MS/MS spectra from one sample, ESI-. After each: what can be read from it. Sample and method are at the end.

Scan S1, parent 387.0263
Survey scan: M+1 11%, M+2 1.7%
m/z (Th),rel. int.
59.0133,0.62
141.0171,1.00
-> Likely salt cluster ion: C10H15O10Na4-. Estimated probability 0.95. tR 17.6 min.

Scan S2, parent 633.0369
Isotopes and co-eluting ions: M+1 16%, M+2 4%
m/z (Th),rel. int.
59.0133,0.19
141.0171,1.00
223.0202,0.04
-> Likely salt cluster ion: C16H24O16Na7-. Estimated probability 0.83. tR 17.6 min.

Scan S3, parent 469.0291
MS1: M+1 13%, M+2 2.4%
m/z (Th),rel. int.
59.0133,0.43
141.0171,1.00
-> Likely salt cluster ion: C12H18O12Na5-. Estimated probability 0.92. tR 17.5 min.

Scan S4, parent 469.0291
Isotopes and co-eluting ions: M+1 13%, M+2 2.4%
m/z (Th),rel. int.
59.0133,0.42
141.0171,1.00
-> Likely salt cluster ion: C12H18O12Na5-. Estimated probability 0.92. tR 17.6 min.

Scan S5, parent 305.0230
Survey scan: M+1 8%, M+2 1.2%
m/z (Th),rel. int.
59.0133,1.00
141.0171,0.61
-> Likely salt cluster ion: C8H12O8Na3-. Estimated probability 0.97. tR 17.4 min.

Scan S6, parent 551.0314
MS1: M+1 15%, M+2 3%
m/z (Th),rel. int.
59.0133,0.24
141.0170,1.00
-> Likely salt cluster ion: C14H21O14Na6-. Estimated probability 0.94. tR 17.4 min.

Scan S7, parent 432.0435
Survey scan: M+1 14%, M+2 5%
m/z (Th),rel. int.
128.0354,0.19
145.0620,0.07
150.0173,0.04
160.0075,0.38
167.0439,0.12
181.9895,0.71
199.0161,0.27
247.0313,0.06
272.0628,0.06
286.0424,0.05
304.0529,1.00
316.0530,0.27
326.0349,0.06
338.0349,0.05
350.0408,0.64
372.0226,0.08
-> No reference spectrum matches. No formula scored well. Low-mass fragments fit 145.0620 C5H9N2O3-, 128.0354 C5H6NO3-. tR 17.7 min.

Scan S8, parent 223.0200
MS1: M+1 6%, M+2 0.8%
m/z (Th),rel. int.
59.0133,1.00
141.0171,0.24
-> Likely salt cluster ion: C6H9O6Na2-. Estimated probability 0.97. tR 17.5 min.

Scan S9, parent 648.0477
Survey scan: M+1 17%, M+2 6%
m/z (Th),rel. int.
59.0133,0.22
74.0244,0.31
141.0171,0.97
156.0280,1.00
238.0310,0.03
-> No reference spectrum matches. No formula scored well. Low-mass fragments fit 74.0244 C2H4NO2-, 59.0133 C2H3O2-. tR 17.5 min.

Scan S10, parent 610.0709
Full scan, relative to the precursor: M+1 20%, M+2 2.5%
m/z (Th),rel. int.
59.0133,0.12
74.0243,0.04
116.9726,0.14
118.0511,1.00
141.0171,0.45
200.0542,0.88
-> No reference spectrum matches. No formula scored well. Low-mass fragments fit 118.0511 C4H8NO3-, 59.0133 C2H3O2-. tR 17.4 min.

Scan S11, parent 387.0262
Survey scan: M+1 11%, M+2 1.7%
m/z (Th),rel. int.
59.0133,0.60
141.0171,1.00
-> Likely salt cluster ion: C10H15O10Na4-. Estimated probability 0.95. tR 17.5 min.

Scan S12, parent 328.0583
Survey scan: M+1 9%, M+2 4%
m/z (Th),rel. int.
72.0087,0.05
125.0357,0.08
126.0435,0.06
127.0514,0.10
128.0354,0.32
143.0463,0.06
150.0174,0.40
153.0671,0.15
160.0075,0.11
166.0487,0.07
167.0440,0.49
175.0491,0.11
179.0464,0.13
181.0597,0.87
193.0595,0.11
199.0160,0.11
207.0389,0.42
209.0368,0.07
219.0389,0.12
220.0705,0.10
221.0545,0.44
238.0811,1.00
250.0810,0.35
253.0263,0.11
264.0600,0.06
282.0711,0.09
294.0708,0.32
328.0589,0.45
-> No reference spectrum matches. No formula scored well. Neutral losses: H2S to 294.0708, C2H5NO2 to 253.0263, C5H7NO3 to 199.0160. Low-mass fragments fit 143.0463 C5H7N2O3-, 128.0354 C5H6NO3-, 127.0514 C5H7N2O2-, 125.0357 C5H5N2O2-, 72.0087 C2H2NO2-. tR 17.6 min.

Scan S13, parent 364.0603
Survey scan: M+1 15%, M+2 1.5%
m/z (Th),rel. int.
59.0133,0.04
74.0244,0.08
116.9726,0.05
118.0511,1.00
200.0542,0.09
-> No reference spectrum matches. Candidate ion formulas, none certain: C15H14N3O6S- 0.12. Low-mass fragments fit 118.0511 C4H8NO3-, 74.0244 C2H4NO2-. tR 17.4 min.

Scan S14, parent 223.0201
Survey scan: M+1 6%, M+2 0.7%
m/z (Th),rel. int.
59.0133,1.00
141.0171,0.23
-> Likely salt cluster ion: C6H9O6Na2-. Estimated probability 0.97. tR 17.6 min.

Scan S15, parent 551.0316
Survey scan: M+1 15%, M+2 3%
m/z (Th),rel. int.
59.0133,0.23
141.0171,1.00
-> Likely salt cluster ion: C14H21O14Na6-. Estimated probability 0.94. tR 17.6 min.

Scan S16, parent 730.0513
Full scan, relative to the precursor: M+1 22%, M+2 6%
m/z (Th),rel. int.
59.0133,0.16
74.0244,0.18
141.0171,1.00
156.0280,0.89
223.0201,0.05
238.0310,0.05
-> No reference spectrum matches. No formula scored well. Low-mass fragments fit 74.0244 C2H4NO2-, 59.0133 C2H3O2-. tR 17.5 min.

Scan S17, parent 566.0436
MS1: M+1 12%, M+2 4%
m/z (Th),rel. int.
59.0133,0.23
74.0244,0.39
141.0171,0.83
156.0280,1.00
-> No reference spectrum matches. No formula scored well. Low-mass fragments fit 74.0244 C2H4NO2-, 59.0133 C2H3O2-. tR 17.5 min.

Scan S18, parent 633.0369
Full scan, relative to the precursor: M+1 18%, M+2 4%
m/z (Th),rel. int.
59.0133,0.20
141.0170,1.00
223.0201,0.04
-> Likely salt cluster ion: C16H24O16Na7-. Estimated probability 0.83. tR 17.5 min.

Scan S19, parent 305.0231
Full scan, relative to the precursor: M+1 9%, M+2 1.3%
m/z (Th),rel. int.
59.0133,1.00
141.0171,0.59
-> Likely salt cluster ion: C8H12O8Na3-. Estimated probability 0.97. tR 17.5 min.

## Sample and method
Organism: Mus musculus
MS platform: Thermo Exactive Plus Orbitrap
Time: 9 h
Material: bone marrow-derived macrophages
Treatment: cystine starvation
Genotype: wild type
Method: HILIC, negative mode
This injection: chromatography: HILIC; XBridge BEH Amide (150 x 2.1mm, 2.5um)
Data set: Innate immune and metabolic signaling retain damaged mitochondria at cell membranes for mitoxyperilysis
